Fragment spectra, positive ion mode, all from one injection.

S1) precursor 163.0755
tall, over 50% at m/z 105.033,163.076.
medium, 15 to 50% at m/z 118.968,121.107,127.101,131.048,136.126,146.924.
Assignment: C10H11O2+; most likely C10H10O2 as [M+H]+. No structure assigned. RT = 8.0 min

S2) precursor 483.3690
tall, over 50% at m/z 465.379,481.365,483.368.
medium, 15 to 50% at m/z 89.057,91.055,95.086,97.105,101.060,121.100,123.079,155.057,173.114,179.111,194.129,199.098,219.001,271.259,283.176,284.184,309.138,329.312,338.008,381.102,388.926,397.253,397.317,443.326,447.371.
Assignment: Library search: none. Formula: undetermined. By mass alone: 101.060 C5H9O2+, 95.086 C7H11+. RT = 8.0 min

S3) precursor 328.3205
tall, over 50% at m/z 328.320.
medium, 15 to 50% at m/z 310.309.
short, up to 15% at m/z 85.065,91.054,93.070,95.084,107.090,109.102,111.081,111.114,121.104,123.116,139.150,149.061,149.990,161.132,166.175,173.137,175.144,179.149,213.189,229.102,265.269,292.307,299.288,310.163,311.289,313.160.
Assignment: Tentative composition C20H42NO2+. RT = 8.0 min

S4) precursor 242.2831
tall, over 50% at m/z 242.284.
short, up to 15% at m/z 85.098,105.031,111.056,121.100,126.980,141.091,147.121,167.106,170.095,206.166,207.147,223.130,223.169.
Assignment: Tentative composition C16H36N+. This scan alone may not settle the call. RT = 8.0 min

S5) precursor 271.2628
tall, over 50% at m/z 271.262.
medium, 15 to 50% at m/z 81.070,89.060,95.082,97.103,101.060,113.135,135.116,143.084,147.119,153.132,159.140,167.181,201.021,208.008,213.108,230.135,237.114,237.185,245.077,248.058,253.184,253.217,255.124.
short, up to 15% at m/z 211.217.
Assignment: The ion is C17H35O2+. This scan alone may not settle the call. Much of the strong signal is not assigned to this ion. RT = 7.9 min

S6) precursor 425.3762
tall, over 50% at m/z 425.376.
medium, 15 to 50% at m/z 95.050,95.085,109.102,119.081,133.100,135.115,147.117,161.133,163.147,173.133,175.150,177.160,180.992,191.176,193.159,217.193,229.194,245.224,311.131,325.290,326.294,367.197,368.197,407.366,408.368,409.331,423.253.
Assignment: Tentative composition C30H49O+. This scan alone may not settle the call. RT = 8.0 min

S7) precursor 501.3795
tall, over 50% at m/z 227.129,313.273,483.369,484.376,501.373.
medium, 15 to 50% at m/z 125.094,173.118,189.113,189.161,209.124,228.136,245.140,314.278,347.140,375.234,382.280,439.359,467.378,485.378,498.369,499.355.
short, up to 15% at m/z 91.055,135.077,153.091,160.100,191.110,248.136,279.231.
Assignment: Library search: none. Formula: undetermined. Losses from the precursor: H2O to 483.369. By mass alone: 173.118 C9H17O3+. RT = 7.9 min

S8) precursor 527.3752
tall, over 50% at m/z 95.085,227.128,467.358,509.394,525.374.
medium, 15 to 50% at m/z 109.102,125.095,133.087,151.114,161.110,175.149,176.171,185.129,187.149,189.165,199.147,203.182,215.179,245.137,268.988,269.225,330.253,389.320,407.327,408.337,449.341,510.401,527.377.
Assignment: Tentative composition C33H51O5+. RT = 8.0 min

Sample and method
Organism or sample type: Homo sapiens
Acquired on: maXis
Preparation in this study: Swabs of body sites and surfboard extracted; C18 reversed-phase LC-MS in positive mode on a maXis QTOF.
Material: skin swab: Chest
Method: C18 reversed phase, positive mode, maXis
Data set: Surferbiome Ireland
Tags: surfer, american gut
Accession: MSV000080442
